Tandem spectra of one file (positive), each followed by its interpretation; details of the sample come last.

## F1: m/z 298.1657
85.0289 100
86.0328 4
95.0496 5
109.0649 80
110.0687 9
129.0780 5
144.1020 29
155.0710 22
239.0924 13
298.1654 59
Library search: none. Ranked ion formulas (unconfirmed): C15H24NO5+ (score 0.68, explains 75%). Under C15H24NO5+: peaks explained: 239.0924 C12H15O5+, 155.0710 C8H11O3+, 144.1020 C7H14NO2+, 109.0649 C7H9O+, 95.0496 C6H7O+, 85.0289 C4H5O2+. Precursor loses C3H9N to 239.0924. Observed at 3.6 min.

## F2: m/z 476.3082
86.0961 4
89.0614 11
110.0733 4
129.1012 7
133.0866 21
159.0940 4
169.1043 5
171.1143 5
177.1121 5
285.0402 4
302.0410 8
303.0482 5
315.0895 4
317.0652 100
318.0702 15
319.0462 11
Composition C20H46NO11+; not identified further. Some main peaks are unassigned, so the spectrum may be mixed. Observed at 3.6 min.

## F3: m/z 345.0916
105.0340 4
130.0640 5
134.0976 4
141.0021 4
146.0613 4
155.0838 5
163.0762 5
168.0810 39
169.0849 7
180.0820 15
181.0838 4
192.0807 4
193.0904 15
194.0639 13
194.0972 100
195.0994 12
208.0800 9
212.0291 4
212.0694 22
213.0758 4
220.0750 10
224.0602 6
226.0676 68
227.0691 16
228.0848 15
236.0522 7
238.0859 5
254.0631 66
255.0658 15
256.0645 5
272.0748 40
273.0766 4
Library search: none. Ranked ion formulas (unconfirmed): C17H17N2O4S+ (score 0.18, explains 89%). Observed at 3.7 min.

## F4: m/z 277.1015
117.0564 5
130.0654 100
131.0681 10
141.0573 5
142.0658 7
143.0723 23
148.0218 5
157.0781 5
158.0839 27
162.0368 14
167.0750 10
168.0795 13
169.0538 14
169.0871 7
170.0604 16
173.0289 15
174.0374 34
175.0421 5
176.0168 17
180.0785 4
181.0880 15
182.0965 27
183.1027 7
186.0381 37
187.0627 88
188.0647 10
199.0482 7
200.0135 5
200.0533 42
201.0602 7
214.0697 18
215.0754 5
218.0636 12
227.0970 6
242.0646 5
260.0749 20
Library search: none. Ranked ion formulas (unconfirmed): C14H17N2O2S+ (score 0.86, explains 89%). Top candidate: [M+H]+ of C14H16N2O2S. Under C14H17N2O2S+: main product ions: 260.0749 C14H14NO2S+, 242.0646 C14H12NOS+, 218.0636 C12H12NOS+, 214.0697 C13H12NS+, 200.0533 C12H10NS+, 186.0381 C11H8NS+, 182.0965 C13H12N+, 176.0168 C9H6NOS+, 174.0374 C10H8NS+, 170.0604 C11H8NO+, 162.0368 C9H8NS+, 148.0218 C8H6NS+, 142.0658 C10H8N+, 130.0654 C9H8N+. Precursor loses NH3 to 260.0749, C3H9NO2 to 186.0381. Observed at 3.8 min.

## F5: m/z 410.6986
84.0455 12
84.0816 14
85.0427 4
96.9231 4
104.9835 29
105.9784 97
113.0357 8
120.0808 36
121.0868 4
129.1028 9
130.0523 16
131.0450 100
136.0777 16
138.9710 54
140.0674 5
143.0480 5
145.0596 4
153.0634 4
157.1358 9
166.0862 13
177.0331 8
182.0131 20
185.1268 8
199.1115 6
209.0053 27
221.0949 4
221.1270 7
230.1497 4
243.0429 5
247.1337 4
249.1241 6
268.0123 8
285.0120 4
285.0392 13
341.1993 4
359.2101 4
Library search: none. No confident formula. By mass alone: 129.1028 C6H13N2O+, 120.0808 C8H10N+, 84.0816 C5H10N+. Possible markers: 120.0808 (phenylalanine immonium). Observed at 3.9 min.

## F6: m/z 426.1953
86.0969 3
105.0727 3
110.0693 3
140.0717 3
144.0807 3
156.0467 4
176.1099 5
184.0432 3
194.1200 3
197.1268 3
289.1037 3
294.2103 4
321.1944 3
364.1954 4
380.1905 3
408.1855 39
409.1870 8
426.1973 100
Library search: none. No confident formula. Precursor loses H2O to 408.1855. By mass alone: 144.0807 C10H10N+, 86.0969 C5H12N+. Observed at 4.0 min.

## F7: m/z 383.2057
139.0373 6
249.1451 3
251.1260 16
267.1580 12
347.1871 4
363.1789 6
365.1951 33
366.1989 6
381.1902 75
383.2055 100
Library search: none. Ranked ion formulas (unconfirmed): C18H32NaO7+ (score 0.39, explains 77%); C14H32N4O6P+ (score 0.13, explains 75%). Precursor loses H2O to 365.1951. Observed at 4.3 min.

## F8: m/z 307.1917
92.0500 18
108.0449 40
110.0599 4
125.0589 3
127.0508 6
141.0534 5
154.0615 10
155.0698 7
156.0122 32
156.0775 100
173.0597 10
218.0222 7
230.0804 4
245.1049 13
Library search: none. No confident formula. By mass alone: 92.0500 C6H6N+. Observed at 4.4 min.

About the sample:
Source given for the study: food metagenome
Mass spectrometer: maXis
Preparation in this study: Standard ethanol extraction; C18 reversed-phase UHPLC; Bruker maXis Impact Q-TOF, positive polarity LC-MS/MS.
Sample metadata: extract: ethanol; treatment: cooked; method: C18 RP-UHPLC, positive mode, maXis Impact
Dataset: GFOP - Food - Plate12 fruit vegetable
Keywords: Global FoodOmics, food, fruit, vegetable, GFOP, metabolome
